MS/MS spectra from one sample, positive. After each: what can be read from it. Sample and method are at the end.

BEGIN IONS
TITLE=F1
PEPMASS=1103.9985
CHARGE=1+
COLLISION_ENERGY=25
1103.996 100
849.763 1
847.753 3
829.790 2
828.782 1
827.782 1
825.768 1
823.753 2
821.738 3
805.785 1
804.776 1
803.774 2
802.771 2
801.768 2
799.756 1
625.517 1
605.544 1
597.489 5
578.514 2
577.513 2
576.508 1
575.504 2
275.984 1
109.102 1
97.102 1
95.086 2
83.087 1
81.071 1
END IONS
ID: Tentative composition C71H132NaO6+. Another ion of the same compound would help confirm this. Retention 1107 s.

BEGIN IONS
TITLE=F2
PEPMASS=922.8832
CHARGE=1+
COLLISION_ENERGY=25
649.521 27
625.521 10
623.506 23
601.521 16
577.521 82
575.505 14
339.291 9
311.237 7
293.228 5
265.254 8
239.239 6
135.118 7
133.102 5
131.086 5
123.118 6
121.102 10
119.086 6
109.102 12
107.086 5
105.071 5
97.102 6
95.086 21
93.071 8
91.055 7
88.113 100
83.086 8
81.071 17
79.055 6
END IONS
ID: Tentative composition C58H116NO6+. Much of the strong signal is not assigned to this ion. Retention 1108 s.

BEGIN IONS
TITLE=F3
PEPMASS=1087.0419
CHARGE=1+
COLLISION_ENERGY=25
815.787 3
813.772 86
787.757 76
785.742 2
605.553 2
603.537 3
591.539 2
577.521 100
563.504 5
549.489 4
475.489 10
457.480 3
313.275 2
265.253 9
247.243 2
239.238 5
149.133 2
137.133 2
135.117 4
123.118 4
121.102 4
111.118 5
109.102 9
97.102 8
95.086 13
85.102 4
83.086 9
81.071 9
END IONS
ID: Tentative composition C70H136NO6+. Retention 1109 s.

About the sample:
MS platform: Thermo Q Exactive Plus Orbitrap
Study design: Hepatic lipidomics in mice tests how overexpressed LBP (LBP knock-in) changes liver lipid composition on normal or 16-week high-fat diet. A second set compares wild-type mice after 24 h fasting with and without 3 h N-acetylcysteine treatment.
Sample: method: positive mode, reversed phase C18; run type: pooled QC; material: Liver; chromatography: Reversed phase; ACQUITY UPLC CSH C18 (100 x 2.1mm,1.7um)
Data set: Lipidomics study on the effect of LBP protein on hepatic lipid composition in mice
